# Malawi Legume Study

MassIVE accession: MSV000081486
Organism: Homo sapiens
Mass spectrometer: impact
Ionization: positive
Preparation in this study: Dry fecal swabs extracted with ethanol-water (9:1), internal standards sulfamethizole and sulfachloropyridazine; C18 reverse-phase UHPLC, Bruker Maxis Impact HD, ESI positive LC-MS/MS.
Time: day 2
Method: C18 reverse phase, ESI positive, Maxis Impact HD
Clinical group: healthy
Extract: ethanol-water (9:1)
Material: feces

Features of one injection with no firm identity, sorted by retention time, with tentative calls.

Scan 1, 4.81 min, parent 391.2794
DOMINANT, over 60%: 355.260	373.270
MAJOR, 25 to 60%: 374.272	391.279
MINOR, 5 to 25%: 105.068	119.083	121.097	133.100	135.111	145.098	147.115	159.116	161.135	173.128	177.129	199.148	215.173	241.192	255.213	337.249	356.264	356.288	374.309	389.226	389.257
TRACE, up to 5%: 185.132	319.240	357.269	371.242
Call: Precursor loses H2O to 373.270. Fragments with one fitting formula: 135.111 C5H15N2O2+. No confident formula. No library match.

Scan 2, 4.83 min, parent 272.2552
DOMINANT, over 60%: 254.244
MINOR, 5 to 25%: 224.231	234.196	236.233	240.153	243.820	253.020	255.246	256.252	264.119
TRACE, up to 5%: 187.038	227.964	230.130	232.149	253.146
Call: Precursor loses H2O to 254.244, 2 H2O to 236.233. No confident formula. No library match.

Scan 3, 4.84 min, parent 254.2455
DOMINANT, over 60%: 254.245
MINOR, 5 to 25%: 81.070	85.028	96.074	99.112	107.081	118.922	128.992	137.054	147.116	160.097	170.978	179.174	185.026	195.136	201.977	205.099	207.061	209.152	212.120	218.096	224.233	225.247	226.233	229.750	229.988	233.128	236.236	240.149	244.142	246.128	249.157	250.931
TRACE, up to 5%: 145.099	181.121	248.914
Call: Ion formula probably C16H32NO+. A better scan would help confirm this.

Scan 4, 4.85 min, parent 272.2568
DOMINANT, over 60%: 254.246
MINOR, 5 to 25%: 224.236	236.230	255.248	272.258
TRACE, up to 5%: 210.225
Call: Likely formula C16H33NO2 ([M+H]+, ion C16H34NO2+). A better scan would help confirm this.
Annotated peaks: 272.258 = C16H34NO2+ precursor; 254.246 = C16H32NO+ loss of H2O; 224.236 = C15H30N+ loss of CH4O2

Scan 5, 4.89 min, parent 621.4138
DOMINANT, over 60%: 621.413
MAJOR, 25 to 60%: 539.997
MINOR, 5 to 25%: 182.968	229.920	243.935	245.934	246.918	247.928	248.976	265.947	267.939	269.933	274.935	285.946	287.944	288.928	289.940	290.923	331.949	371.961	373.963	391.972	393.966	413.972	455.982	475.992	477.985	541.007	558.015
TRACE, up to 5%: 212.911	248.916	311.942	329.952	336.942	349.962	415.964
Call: Ion formula probably C30H62NaO11+. This ion alone may not settle the call. Some main peaks are unassigned, so the spectrum may be mixed.

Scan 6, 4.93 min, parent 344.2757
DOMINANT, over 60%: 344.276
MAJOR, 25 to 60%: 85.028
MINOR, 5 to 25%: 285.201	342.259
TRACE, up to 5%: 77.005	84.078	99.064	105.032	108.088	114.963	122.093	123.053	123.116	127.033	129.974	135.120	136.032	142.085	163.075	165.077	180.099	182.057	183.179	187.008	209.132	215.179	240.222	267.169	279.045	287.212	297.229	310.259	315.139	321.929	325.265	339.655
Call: Precursor loses C3H9N to 285.201. Fragments with one fitting formula: 85.028 C4H5O2+. No confident formula. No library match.

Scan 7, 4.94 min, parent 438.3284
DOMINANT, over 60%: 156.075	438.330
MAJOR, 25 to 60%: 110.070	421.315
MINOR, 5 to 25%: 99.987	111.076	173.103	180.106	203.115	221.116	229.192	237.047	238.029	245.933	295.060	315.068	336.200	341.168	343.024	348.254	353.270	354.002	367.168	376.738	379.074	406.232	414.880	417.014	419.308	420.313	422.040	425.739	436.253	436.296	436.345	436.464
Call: Ion formula probably C24H44N3O4+. A better scan would help confirm this.

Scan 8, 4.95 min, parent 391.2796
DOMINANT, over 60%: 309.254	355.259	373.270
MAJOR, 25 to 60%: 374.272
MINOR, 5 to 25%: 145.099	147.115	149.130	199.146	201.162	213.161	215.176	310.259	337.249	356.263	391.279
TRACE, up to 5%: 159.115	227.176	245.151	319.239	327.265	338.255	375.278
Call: Likely 12-Ketolithocholic acid, CC(CCC(=O)O)C1CCC2C3CCC4CC(O)CCC4(C)C3CC(=O)C12C (C24H38O4, [M+H]+).

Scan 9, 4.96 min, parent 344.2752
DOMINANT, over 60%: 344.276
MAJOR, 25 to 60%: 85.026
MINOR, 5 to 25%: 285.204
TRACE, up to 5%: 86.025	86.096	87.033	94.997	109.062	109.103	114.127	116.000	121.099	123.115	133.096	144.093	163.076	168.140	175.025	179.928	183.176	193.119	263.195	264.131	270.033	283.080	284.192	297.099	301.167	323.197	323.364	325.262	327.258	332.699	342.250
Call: Fragments with one fitting formula: 133.096 C5H13N2O2+, 114.127 C7H16N+, 86.096 C5H12N+, 86.025 C3H4NO2+. No confident formula. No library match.

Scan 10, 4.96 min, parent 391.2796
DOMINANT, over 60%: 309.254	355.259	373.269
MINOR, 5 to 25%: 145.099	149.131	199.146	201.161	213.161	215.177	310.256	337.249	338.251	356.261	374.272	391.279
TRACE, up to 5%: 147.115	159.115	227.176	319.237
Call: Precursor loses H2O to 373.269, 2 H2O to 355.259, 3 H2O to 337.249. Ranked ion formulas (unconfirmed): C19H39N2O6+ 0.71; C22H40NaO4+ 0.09. The first would be C19H38N2O6 as [M+H]+. Assuming C19H39N2O6+: peaks explained: 373.269 C19H37N2O5+, 355.259 C19H35N2O4+, 337.249 C19H33N2O3+, 319.237 C19H31N2O2+, 309.254 C18H33N2O2+, 227.176 C12H23N2O2+, 215.177 C11H23N2O2+, 149.131 C11H17+, 147.115 C11H15+. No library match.

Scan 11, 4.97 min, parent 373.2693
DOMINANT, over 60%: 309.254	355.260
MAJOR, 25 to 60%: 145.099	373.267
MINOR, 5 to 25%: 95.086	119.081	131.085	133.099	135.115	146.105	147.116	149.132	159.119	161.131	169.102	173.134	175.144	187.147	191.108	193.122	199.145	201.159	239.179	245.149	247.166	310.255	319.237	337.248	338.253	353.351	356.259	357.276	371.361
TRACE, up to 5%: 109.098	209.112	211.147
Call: Ion formula probably C19H37N2O5+.
Annotated peaks: 373.267 = C19H37N2O5+ precursor; 355.260 = C19H35N2O4+ loss of H2O; 337.248 = C19H33N2O3+ loss of 2 H2O; 319.237 = C19H31N2O2+ loss of 3 H2O; 309.254 = C18H33N2O2+ loss of CH2O2 + H2O; 247.166 = C11H23N2O4+; 245.149 = C11H21N2O4+; 239.179 = C18H23+; 211.147 = C16H19+; 209.112 = C7H17N2O5+; 201.159 = C10H21N2O2+; 199.145 = C10H19N2O2+; 193.122 = C12H17O2+; 187.147 = C14H19+; 175.144 = C8H19N2O2+; 169.102 = C13H13+; 149.132 = C11H17+; 147.116 = C11H15+; 131.085 = C10H11+; 119.081 = C4H11N2O2+; 95.086 = C7H11+
Ranked candidates for C19H36N2O5 [M+H]+: Lipoxamycin, CC(C)CCCC(=O)CCCCCCC(=O)CCN(O)C(=O)C(N)CO, p=43%; not listed, p=57%

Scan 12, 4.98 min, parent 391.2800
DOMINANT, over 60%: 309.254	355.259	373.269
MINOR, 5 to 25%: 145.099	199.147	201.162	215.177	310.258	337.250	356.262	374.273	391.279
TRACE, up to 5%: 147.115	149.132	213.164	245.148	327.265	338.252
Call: Precursor loses H2O to 373.269, 2 H2O to 355.259. Ranked ion formulas (unconfirmed): C19H39N2O6+ 0.70; C22H40NaO4+ 0.09. The first would be C19H38N2O6 as [M+H]+. Assuming C19H39N2O6+: fragment formulas: 373.269 C19H37N2O5+, 355.259 C19H35N2O4+, 337.250 C19H33N2O3+, 327.265 C18H35N2O3+, 309.254 C18H33N2O2+, 245.148 C11H21N2O4+, 215.177 C11H23N2O2+, 213.164 C16H21+, 201.162 C15H21+, 199.147 C15H19+, 149.132 C11H17+. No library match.

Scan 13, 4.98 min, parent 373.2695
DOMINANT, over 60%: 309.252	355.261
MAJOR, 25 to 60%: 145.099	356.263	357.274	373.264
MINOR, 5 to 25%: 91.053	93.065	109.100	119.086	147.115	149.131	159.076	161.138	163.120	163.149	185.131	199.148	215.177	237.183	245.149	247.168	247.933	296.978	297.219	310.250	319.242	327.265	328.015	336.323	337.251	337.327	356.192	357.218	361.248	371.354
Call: Ion formula probably C19H37N2O5+.

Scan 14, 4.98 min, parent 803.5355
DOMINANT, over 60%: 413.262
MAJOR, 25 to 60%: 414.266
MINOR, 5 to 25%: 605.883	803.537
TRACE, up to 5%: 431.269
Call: Ion formula probably C48H76NaO8+. This ion alone may not settle the call.
Annotated peaks: 803.537 = C48H76NaO8+ precursor; 413.262 = C24H38NaO4+

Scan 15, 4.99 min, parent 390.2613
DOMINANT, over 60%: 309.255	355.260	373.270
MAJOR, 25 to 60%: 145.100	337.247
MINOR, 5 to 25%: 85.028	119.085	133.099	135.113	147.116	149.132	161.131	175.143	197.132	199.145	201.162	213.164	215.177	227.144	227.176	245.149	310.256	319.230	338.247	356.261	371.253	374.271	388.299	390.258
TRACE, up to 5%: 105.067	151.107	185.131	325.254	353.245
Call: Ion formula probably C23H36NO4+. A better scan would help confirm this. Some main peaks are unassigned, so the spectrum may be mixed.

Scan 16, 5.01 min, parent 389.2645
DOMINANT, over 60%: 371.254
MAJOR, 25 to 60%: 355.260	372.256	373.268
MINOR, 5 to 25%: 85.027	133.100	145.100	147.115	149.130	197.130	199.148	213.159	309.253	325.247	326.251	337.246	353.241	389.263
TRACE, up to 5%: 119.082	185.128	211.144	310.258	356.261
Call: Ion formula probably C19H37N2O6+.
Annotated peaks: 389.263 = C19H37N2O6+ precursor; 371.254 = C19H35N2O5+ loss of H2O; 353.241 = C19H33N2O4+ loss of 2 H2O; 325.247 = C18H33N2O3+ loss of CH2O2 + H2O; 309.253 = C18H33N2O2+ loss of CH4O4; 213.159 = C11H21N2O2+; 211.144 = C11H19N2O2+; 199.148 = C15H19+; 185.128 = C9H17N2O2+; 147.115 = C11H15+; 145.100 = C11H13+; 133.100 = C10H13+; 119.082 = C4H11N2O2+; 85.027 = C4H5O2+
